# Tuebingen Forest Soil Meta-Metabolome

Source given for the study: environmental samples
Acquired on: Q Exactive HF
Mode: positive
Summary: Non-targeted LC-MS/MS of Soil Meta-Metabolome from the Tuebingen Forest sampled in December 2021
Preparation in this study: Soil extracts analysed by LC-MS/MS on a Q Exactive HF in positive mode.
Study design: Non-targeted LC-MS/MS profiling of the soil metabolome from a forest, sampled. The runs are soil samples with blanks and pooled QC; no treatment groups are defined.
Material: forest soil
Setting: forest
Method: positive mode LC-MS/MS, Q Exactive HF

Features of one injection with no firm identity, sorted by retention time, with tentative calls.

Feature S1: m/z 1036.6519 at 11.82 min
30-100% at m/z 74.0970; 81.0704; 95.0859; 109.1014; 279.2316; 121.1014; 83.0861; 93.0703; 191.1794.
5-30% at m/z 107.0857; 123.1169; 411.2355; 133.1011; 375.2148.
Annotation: By mass alone: 109.1014 C8H13+, 107.0857 C8H11+, 95.0859 C7H11+, 93.0703 C7H9+, 83.0861 C6H11+, 81.0704 C6H9+, 74.0970 C4H12N+.

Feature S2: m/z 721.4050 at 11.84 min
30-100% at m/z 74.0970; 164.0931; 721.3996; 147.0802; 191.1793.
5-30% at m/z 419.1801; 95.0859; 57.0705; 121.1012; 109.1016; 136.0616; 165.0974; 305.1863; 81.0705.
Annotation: By mass alone: 164.0931 C7H10N5+, 136.0616 C5H6N5+, 109.1016 C8H13+, 95.0859 C7H11+, 74.0970 C4H12N+. Possible markers: 136.0616 (protonated adenine).

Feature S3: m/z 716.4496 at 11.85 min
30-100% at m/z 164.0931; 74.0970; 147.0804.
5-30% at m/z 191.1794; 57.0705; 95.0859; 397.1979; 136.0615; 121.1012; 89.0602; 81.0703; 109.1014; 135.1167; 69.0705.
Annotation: By mass alone: 164.0931 C7H10N5+, 109.1014 C8H13+, 95.0859 C7H11+, 89.0602 C4H9O2+, 81.0703 C6H9+, 74.0970 C4H12N+.
